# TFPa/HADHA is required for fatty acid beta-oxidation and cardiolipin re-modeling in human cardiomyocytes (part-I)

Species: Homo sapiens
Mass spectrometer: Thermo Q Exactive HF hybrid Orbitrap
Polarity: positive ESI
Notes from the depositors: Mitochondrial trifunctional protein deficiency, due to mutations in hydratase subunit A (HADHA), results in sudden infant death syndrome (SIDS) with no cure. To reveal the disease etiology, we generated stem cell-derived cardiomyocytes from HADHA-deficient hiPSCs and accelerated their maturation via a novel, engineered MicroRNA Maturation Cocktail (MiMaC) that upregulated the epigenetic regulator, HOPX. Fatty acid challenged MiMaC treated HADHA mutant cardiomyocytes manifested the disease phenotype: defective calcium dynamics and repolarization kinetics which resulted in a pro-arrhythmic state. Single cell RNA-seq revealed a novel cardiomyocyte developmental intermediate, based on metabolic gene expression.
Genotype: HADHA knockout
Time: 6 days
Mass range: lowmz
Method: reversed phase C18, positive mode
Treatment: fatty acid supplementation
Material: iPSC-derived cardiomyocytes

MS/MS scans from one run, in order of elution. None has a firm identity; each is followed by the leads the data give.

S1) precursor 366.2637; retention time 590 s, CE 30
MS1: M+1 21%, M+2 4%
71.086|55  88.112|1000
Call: Best ion formula, uncertain: C21H36NO4+.
Annotated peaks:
  m/z 88.112 C5H14N+
  m/z 71.086 C5H11+

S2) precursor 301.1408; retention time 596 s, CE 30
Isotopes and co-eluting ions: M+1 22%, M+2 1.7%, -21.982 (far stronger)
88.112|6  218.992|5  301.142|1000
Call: The ion is C16H22NaO4+. Another ion of the same compound would help confirm this.

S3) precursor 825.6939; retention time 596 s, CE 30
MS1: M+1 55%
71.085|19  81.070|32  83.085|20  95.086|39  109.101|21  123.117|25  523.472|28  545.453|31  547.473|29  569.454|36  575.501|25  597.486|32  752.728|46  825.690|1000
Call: The ion is C51H94NaO6+. Class: Glycerolipids.
Annotated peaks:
  m/z 825.690 precursor
  m/z 597.486 C37H66NaO4+
  m/z 575.501 C35H68NaO4+
  m/z 569.454 C35H62NaO4+
  m/z 547.473 C35H63O4+
  m/z 545.453 C33H62NaO4+
  m/z 523.472 C33H63O4+
  m/z 123.117 C9H15+
  m/z 109.101 C8H13+
  m/z 95.086 C7H11+
  m/z 83.085 C6H11+
  m/z 81.070 C6H9+
  m/z 71.085 C5H11+
